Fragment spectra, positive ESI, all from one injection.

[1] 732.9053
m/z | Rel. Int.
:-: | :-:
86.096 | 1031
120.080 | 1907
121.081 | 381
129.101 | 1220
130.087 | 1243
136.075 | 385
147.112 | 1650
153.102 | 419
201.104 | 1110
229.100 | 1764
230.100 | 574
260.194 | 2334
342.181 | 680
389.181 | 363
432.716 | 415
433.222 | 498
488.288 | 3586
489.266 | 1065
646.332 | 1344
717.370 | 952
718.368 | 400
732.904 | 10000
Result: Low-mass fragments fit 147.112 C6H15N2O2+, 136.075 C8H10NO+, 86.096 C5H12N+. Commonly read as 86.096 (leucine or isoleucine immonium), though other structures fit. Elutes at 4.7 min.

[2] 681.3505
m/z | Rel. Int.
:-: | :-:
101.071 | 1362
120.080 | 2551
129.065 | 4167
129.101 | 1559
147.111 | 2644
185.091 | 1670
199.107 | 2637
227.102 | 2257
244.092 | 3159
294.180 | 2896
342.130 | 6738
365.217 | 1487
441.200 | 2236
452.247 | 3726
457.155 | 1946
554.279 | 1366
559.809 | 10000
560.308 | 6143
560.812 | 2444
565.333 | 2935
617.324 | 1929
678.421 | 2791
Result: Low-mass fragments fit 129.065 C5H9N2O2+, 101.071 C4H9N2O+. Elutes at 4.6 min.

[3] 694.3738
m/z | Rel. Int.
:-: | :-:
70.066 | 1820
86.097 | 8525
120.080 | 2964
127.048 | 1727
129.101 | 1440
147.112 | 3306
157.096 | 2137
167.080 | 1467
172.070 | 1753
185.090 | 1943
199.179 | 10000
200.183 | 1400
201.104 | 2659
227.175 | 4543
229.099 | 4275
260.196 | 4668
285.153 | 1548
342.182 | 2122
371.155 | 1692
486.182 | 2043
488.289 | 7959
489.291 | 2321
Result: Low-mass fragments fit 172.070 C6H10N3O3+, 147.112 C6H15N2O2+, 86.097 C5H12N+. Commonly read as 86.097 (leucine or isoleucine immonium), though other structures fit. Elutes at 4.7 min.

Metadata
Source given for the study: food metagenome
Instrument: maXis
Method: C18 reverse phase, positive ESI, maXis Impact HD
Material: food
Extract: ethanol-water
Study: GFOP - Food - Plate1-26;28
Keywords: Food, Global FoodOmics, GFOP, Beverage
